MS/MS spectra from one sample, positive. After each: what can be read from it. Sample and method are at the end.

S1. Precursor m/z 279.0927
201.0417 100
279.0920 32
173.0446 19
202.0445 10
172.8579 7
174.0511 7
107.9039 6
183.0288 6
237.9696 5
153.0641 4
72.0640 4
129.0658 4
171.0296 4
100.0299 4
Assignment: Tentatively Triphenylphosphine oxide, O=P(c1ccccc1)(c1ccccc1)c1ccccc1 (C18H15OP, [M+H]+). Some main peaks are unassigned, so the spectrum may be mixed. Observed at 596 s. CE 15.

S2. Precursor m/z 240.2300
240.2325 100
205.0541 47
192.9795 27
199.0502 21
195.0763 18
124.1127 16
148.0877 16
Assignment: Tentative composition C15H30NO+. May be an in-source fragment. Some main peaks are unassigned, so the spectrum may be mixed. Observed at 593 s. CE 15.

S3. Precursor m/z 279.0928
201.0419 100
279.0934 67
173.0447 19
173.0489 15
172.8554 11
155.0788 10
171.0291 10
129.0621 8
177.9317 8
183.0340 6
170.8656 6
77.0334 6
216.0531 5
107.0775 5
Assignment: Composition C18H16OP+; not identified further. Some main peaks are unassigned, so the spectrum may be mixed. Observed at 614 s. CE 15.

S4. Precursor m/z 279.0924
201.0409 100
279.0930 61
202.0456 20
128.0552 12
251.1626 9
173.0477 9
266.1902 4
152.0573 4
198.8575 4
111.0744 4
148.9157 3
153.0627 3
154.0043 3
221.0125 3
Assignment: [M+H]+ of C18H15OP, probably Triphenylphosphine oxide, O=P(c1ccccc1)(c1ccccc1)c1ccccc1. Some main peaks are unassigned, so the spectrum may be mixed. Observed at 595 s. CE 15.

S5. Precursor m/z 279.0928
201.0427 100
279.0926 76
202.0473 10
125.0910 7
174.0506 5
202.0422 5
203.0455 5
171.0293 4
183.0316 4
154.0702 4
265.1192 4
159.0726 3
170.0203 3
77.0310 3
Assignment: Tentatively Triphenylphosphine oxide, O=P(c1ccccc1)(c1ccccc1)c1ccccc1 (C18H15OP, [M+H]+). Some main peaks are unassigned, so the spectrum may be mixed. Observed at 615 s. CE 15.

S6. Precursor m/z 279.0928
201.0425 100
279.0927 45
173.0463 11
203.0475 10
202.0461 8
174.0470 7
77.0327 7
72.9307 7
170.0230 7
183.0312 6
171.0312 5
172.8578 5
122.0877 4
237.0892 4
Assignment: C18H15OP, seen as [M+H]+; assigned to Triphenylphosphine oxide, O=P(c1ccccc1)(c1ccccc1)c1ccccc1. Some main peaks are unassigned, so the spectrum may be mixed. Observed at 621 s. CE 15.

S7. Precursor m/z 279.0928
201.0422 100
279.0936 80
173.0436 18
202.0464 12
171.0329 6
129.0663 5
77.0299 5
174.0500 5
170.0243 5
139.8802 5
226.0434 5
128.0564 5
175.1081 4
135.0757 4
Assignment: Composition C18H16OP+; not identified further. A better scan would help confirm this. Some main peaks are unassigned, so the spectrum may be mixed. Observed at 620 s. CE 15.

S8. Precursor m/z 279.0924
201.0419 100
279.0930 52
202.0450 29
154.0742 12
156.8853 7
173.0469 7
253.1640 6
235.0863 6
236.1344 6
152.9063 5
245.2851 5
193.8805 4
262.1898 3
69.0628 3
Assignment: Tentative composition C18H16OP+. A better scan would help confirm this. Some main peaks are unassigned, so the spectrum may be mixed. Observed at 595 s. CE 15.

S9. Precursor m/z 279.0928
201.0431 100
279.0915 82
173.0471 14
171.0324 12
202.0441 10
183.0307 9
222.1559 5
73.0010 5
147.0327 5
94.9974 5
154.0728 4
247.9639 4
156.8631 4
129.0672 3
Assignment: Composition C18H16OP+; not identified further. A better scan would help confirm this. Some main peaks are unassigned, so the spectrum may be mixed. Observed at 591 s. CE 15.

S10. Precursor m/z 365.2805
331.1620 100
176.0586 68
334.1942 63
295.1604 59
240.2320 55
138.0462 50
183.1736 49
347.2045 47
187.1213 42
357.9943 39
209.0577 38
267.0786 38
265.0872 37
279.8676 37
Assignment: Composition C19H38N2NaO3+; not identified further. This ion alone may not settle the call. Some main peaks are unassigned, so the spectrum may be mixed. Observed at 593 s. CE 15.

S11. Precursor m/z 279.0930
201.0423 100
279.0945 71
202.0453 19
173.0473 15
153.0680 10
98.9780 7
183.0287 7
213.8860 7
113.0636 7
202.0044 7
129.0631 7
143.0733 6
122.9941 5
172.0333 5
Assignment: Tentatively Triphenylphosphine oxide, O=P(c1ccccc1)(c1ccccc1)c1ccccc1 (C18H15OP, [M+H]+). Some main peaks are unassigned, so the spectrum may be mixed. Observed at 611 s. CE 15.

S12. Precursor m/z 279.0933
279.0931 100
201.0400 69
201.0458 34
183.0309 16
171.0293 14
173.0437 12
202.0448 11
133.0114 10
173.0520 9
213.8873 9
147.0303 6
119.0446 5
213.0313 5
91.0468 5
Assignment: Composition C18H16OP+; not identified further. Observed at 609 s. CE 15.

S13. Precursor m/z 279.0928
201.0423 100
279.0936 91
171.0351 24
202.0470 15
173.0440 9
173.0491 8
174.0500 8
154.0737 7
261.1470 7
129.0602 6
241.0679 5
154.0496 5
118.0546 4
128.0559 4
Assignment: Composition C18H16OP+; not identified further. A better scan would help confirm this. Observed at 616 s. CE 15.

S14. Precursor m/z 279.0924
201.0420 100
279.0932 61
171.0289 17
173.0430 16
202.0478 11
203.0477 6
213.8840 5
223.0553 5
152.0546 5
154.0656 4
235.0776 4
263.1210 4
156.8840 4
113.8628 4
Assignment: Tentatively Triphenylphosphine oxide, O=P(c1ccccc1)(c1ccccc1)c1ccccc1 (C18H15OP, [M+H]+). Some main peaks are unassigned, so the spectrum may be mixed. Observed at 597 s. CE 15.

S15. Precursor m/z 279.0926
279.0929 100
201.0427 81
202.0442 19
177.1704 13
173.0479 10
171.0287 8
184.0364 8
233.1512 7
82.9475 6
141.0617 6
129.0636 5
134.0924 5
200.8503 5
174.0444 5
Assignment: Composition C18H16OP+; not identified further. A better scan would help confirm this. Some main peaks are unassigned, so the spectrum may be mixed. Observed at 619 s. CE 15.

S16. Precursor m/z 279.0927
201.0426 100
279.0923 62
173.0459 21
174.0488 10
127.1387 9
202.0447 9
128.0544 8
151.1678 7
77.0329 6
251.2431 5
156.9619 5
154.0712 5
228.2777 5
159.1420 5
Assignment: Composition C18H16OP+; not identified further. Some main peaks are unassigned, so the spectrum may be mixed. Observed at 594 s. CE 15.

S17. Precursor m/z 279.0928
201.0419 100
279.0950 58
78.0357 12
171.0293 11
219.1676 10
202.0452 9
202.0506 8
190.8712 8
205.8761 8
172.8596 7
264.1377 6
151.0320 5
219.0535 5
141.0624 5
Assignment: Composition C18H16OP+; not identified further. Some main peaks are unassigned, so the spectrum may be mixed. Observed at 615 s. CE 15.

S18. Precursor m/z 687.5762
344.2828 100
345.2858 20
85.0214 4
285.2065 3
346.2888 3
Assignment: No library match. Ranked ion formulas (unconfirmed): C39H80N2O5P+ (score 0.10, explains 95%). Observed at 603 s. CE 15.

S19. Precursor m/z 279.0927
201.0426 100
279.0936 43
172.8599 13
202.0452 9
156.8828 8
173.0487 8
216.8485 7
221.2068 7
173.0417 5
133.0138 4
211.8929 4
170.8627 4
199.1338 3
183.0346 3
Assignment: Tentatively Triphenylphosphine oxide, O=P(c1ccccc1)(c1ccccc1)c1ccccc1 (C18H15OP, [M+H]+). Some main peaks are unassigned, so the spectrum may be mixed. Observed at 613 s. CE 15.

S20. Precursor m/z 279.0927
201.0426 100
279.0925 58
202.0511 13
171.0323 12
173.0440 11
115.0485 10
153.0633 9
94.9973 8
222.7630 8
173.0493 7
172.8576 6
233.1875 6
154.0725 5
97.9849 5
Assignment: Composition C18H16OP+; not identified further. Some main peaks are unassigned, so the spectrum may be mixed. Observed at 612 s. CE 15.

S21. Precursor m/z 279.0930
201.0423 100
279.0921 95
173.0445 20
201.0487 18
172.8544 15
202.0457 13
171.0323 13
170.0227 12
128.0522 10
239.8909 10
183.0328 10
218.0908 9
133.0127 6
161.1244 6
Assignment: Composition C18H16OP+; not identified further. Some main peaks are unassigned, so the spectrum may be mixed. Observed at 611 s. CE 15.

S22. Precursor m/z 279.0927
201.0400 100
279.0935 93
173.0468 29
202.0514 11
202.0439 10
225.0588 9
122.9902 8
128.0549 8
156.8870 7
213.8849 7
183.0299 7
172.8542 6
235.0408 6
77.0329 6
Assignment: Tentatively Triphenylphosphine oxide, O=P(c1ccccc1)(c1ccccc1)c1ccccc1 (C18H15OP, [M+H]+). Some main peaks are unassigned, so the spectrum may be mixed. Observed at 596 s. CE 15.

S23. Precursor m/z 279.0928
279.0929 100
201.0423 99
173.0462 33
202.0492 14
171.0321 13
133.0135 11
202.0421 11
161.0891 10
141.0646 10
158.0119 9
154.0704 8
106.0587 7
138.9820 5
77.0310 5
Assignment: Composition C18H16OP+; not identified further. Some main peaks are unassigned, so the spectrum may be mixed. Observed at 593 s. CE 15.

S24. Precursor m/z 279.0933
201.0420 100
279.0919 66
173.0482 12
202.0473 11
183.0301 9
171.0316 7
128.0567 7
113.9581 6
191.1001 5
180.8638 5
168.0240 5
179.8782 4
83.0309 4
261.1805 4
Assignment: [M+H]+ of C18H15OP, probably Triphenylphosphine oxide, O=P(c1ccccc1)(c1ccccc1)c1ccccc1. Some main peaks are unassigned, so the spectrum may be mixed. Observed at 610 s. CE 15.

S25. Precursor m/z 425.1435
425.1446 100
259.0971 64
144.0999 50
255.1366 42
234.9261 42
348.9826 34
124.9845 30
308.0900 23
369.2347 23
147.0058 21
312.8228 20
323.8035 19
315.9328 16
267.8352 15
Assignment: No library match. Ranked ion formulas (unconfirmed): C24H22N2NaO4+ (score 0.53, explains 45%). If C24H22N2NaO4+: fragment formulas: 259.0971 C15H15O4+, 144.0999 C7H14NO2+. Observed at 611 s. CE 15.

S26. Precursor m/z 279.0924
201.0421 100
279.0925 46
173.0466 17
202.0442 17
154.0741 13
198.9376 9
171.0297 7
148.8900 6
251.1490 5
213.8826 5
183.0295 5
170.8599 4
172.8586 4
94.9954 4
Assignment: Composition C18H16OP+; not identified further. A better scan would help confirm this. Some main peaks are unassigned, so the spectrum may be mixed. Observed at 598 s. CE 15.

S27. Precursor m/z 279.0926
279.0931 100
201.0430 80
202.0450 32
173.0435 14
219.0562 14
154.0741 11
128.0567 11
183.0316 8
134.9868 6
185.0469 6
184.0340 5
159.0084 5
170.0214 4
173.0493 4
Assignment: Composition C18H16OP+; not identified further. A better scan would help confirm this. Some main peaks are unassigned, so the spectrum may be mixed. Observed at 618 s. CE 15.

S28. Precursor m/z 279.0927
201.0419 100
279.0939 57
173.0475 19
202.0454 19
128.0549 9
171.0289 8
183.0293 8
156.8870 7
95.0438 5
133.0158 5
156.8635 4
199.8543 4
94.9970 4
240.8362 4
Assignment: [M+H]+ of C18H15OP, probably Triphenylphosphine oxide, O=P(c1ccccc1)(c1ccccc1)c1ccccc1. Some main peaks are unassigned, so the spectrum may be mixed. Observed at 594 s. CE 15.

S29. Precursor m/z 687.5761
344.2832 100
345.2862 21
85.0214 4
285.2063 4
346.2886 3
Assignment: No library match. Ranked ion formulas (unconfirmed): C39H80N2O5P+ (score 0.13, explains 95%). Observed at 601 s. CE 15.

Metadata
Instrument: Waters SYNAPT G2-S
